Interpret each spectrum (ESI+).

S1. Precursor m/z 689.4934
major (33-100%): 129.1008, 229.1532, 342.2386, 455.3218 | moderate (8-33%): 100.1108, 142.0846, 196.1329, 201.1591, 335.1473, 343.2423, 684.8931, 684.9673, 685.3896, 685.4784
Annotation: Small ions: 100.1108 C6H14N+. No confident formula. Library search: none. tR 7.8 min.

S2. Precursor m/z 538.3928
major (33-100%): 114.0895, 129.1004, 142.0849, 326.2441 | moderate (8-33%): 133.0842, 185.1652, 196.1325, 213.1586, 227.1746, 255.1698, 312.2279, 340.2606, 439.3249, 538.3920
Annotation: Ion formula probably C28H52N5O5+. tR 7.8 min.
Assigned peaks: m/z 114.0895 C6H12NO+; m/z 142.0849 C7H12NO2+; m/z 185.1652 C10H21N2O+; m/z 196.1325 C11H18NO2+; m/z 213.1586 C11H21N2O2+; m/z 312.2279 C16H30N3O3+; m/z 326.2441 C17H32N3O3+; m/z 439.3249 C23H43N4O4+ (loss of C5H9NO); m/z 538.3920 C28H52N5O5+ precursor

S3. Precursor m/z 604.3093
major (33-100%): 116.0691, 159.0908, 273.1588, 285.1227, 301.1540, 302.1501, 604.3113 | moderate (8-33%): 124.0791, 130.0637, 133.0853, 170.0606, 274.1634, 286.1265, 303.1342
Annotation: Small ions: 116.0691 C5H10NO2+. No confident formula. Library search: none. tR 8.1 min.

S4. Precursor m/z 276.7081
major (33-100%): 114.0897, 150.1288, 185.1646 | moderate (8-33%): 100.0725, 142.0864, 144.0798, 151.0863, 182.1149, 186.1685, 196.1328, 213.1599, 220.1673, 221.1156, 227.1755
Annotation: No confident formula. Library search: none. tR 8.6 min.

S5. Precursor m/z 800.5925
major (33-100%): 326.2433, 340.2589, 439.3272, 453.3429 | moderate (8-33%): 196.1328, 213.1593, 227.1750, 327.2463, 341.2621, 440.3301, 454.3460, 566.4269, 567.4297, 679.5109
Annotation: Likely formula C44H77N7O6 ([M+H]+, ion C44H78N7O6+). tR 9.0 min.
Structure candidates for C44H77N7O6 [M+H]+, most likely first: Rhabdopeptide 5, CNC(CC(C)C)C(=O)N(C)C(C(=O)NC(C(=O)N(C)C(C(=O)N(C)C(C(=O)N(C)C(C(=O)NCCc1ccccc1)C(C)C)C(C)C)C(C)C)C(C)C)C(C)C (15%); CNC(CC(C)C)C(=O)NC(C(=O)N(C)C(C(=O)N(C)C(C(=O)N(C)C(C(=O)N(C)C(C(=O)NCCc1ccccc1)C(C)C)C(C)C)C(C)C)C(C)C)C(C)C (5%); CC(C)C(NC(=O)C(C(C)C)N(C)C)C(=O)N(C)C(C(=O)N(C)C(C(=O)N(C)C(C(=O)N(C)C(C(=O)NCCc1ccccc1)C(C)C)C(C)C)C(C)C)C(C)C (in silico) (5%); other (75%)
Assigned peaks: m/z 196.1328 C11H18NO2+

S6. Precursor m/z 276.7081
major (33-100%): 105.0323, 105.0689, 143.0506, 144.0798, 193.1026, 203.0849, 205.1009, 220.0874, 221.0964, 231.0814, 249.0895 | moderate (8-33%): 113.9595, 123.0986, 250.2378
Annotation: No confident formula. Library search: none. tR 9.1 min.

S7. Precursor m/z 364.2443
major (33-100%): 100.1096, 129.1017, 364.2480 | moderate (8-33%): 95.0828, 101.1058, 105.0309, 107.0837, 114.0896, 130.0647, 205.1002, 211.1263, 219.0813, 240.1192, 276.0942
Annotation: Small ions: 101.1058 C5H13N2+, 100.1096 C6H14N+. Candidate ion formulas, none certain: C16H34N3O6+ (score 0.41, explains 82%). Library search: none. tR 9.6 min.

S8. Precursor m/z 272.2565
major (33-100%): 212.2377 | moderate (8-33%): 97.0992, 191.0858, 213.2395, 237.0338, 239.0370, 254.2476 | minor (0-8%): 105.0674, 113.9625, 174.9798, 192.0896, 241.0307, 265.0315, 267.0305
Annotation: Likely formula C16H33NO2 ([M+H]+, ion C16H34NO2+). tR 10.2 min.
Assigned peaks: m/z 97.0992 C7H13+ (loss of C9H21NO2); m/z 105.0674 C8H9+ (loss of C8H25NO2); m/z 212.2377 C14H30N+ (loss of C2H4O2); m/z 254.2476 C16H32NO+ (loss of H2O)

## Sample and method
Source: Xenorhabdus
MS platform: impact
Preparation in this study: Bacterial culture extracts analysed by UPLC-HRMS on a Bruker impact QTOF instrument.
Dataset: Xenorhabdus Photorhabdus GoetheUni
